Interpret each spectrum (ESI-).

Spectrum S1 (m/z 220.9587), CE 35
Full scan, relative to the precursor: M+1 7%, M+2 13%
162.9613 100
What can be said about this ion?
Ion formula C8H5Cl2O3-; adduct and structure open. What was isolated is the M+2 isotope of that ion. Eluted at 24.5 min.

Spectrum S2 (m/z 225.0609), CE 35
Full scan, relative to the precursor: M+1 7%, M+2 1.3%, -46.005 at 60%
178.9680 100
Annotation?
Best ion formula, uncertain: C7H13O8-. This scan alone may not settle the call. Much of the strong signal is not assigned to this ion. Eluted at 24.5 min.

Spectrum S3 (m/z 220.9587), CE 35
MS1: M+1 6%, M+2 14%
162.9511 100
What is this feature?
Ion formula C8H5Cl2O3-; adduct and structure open. What was isolated is the M+2 isotope of that ion. Eluted at 24.5 min.

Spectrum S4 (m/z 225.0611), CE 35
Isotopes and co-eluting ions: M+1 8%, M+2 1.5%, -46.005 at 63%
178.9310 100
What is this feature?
Best ion formula, uncertain: C7H13O8-. This scan alone may not settle the call. Much of the strong signal is not assigned to this ion. Eluted at 24.5 min.

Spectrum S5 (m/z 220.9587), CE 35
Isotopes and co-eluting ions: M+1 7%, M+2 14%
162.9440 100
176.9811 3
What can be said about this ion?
Ion formula C8H5Cl2O3-; adduct and structure open. What was isolated is the M+2 isotope of that ion. Eluted at 24.6 min.

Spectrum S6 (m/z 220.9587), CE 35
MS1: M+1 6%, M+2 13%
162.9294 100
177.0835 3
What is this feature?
Ion formula C8H5Cl2O3-; adduct and structure open. What was isolated is the M+2 isotope of that ion. Eluted at 24.6 min.

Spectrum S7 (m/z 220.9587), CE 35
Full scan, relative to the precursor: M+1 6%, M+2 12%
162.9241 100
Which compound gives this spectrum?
Ion formula C8H5Cl2O3-; adduct and structure open. What was isolated is the M+2 isotope of that ion. Eluted at 24.6 min.

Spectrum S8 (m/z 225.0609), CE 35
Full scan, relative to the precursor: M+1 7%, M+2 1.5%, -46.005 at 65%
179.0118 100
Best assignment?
Best ion formula, uncertain: C7H13O8-. This scan alone may not settle the call. Much of the strong signal is not assigned to this ion. Eluted at 24.7 min.

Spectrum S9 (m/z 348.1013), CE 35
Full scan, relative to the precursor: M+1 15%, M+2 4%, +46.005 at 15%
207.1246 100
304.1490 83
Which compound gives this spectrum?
Best ion formula, uncertain: C16H18N3O4S-. This scan alone may not settle the call. Eluted at 24.7 min.

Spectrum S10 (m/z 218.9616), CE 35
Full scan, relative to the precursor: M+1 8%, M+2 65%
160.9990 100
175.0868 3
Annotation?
Best ion formula, uncertain: C8H5Cl2O3-. This scan alone may not settle the call. Much of the strong signal is not assigned to this ion. Eluted at 24.7 min.

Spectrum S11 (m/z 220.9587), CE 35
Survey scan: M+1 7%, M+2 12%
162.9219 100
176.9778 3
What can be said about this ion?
Best ion formula, uncertain: C8H5Cl2O3-. What was isolated is the M+2 isotope of that ion. Eluted at 24.7 min.

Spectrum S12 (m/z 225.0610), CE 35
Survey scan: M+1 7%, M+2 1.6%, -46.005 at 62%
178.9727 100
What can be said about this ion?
Best ion formula, uncertain: C7H13O8-. This scan alone may not settle the call. Much of the strong signal is not assigned to this ion. Eluted at 24.7 min.

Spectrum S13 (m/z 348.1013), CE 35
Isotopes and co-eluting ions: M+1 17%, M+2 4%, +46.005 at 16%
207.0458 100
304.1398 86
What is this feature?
Tentatively Ampicillin, CC1(C)SC2C(NC(=O)C(N)c3ccccc3)C(=O)N2C1C(=O)O or a related isomer (C16H19N3O4S, [M-H]-). This scan alone may not settle the call. Estimated probability 0.56. Eluted at 24.7 min.
Ranked candidates for C16H19N3O4S [M-H]-: Ampicillin, CC1(C)SC2C(NC(=O)C(N)c3ccccc3)C(=O)N2C1C(=O)O, p=0.56; CC1(C)SC2CN(NC(=O)Cc3ccccc3)C(=O)N2C1C(=O)O, p=0.06; Penicillin T, CC1(C)SC2C(NC(=O)Cc3ccc(N)cc3)C(=O)N2C1C(=O)O, p=0.06; cephradine, CC1=C(C(=O)O)N2C(=O)C(NC(=O)C(N)C3=CCC=CC3)C2SC1, p=0.04; none of these, p=0.28

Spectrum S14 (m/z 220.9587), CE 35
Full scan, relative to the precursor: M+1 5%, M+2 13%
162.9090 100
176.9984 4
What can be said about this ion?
Ion formula C8H5Cl2O3-; adduct and structure open. What was isolated is the M+2 isotope of that ion. Eluted at 24.7 min.

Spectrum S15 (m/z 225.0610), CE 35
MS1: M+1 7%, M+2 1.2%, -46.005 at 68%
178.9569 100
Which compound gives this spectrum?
Best ion formula, uncertain: C7H13O8-. This scan alone may not settle the call. Much of the strong signal is not assigned to this ion. Eluted at 24.7 min.

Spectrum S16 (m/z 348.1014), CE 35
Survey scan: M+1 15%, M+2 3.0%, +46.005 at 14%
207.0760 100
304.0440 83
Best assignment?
Tentatively Ampicillin, CC1(C)SC2C(NC(=O)C(N)c3ccccc3)C(=O)N2C1C(=O)O or a related isomer (C16H19N3O4S, [M-H]-). This scan alone may not settle the call. Estimated probability 0.56. Eluted at 24.7 min.
Assigned peaks: 207.0760 = C10H11N2O3- (C6H7NOS lost)
Ranked candidates for C16H19N3O4S [M-H]-: Ampicillin, CC1(C)SC2C(NC(=O)C(N)c3ccccc3)C(=O)N2C1C(=O)O, p=0.56; CC1(C)SC2CN(NC(=O)Cc3ccccc3)C(=O)N2C1C(=O)O, p=0.06; Penicillin T, CC1(C)SC2C(NC(=O)Cc3ccc(N)cc3)C(=O)N2C1C(=O)O, p=0.06; cephradine, CC1=C(C(=O)O)N2C(=O)C(NC(=O)C(N)C3=CCC=CC3)C2SC1, p=0.04; none of these, p=0.28

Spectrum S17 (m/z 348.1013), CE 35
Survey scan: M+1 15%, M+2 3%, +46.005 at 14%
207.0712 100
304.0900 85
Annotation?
Best ion formula, uncertain: C16H18N3O4S-. This scan alone may not settle the call. Eluted at 24.8 min.

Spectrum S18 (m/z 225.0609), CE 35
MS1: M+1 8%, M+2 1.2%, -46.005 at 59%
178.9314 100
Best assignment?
Best ion formula, uncertain: C7H13O8-. This scan alone may not settle the call. Much of the strong signal is not assigned to this ion. Eluted at 24.8 min.

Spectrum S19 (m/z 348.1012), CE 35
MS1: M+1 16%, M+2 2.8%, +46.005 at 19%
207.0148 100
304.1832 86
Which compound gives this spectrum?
Tentatively Ampicillin, CC1(C)SC2C(NC(=O)C(N)c3ccccc3)C(=O)N2C1C(=O)O or a related isomer (C16H19N3O4S, [M-H]-). This scan alone may not settle the call. Estimated probability 0.56. Eluted at 24.8 min.
Ranked candidates for C16H19N3O4S [M-H]-: Ampicillin, CC1(C)SC2C(NC(=O)C(N)c3ccccc3)C(=O)N2C1C(=O)O, p=0.56; CC1(C)SC2CN(NC(=O)Cc3ccccc3)C(=O)N2C1C(=O)O, p=0.06; Penicillin T, CC1(C)SC2C(NC(=O)Cc3ccc(N)cc3)C(=O)N2C1C(=O)O, p=0.06; cephradine, CC1=C(C(=O)O)N2C(=O)C(NC(=O)C(N)C3=CCC=CC3)C2SC1, p=0.04; none of these, p=0.28

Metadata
Listed for the study as a whole: Jatropha curcas, blank sample
Mass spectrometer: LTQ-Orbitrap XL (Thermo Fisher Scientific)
Sample: organism: Jatropha curcas; isolate: KDRI2022_SE15_JC0003; dev stage: stage 3
Project: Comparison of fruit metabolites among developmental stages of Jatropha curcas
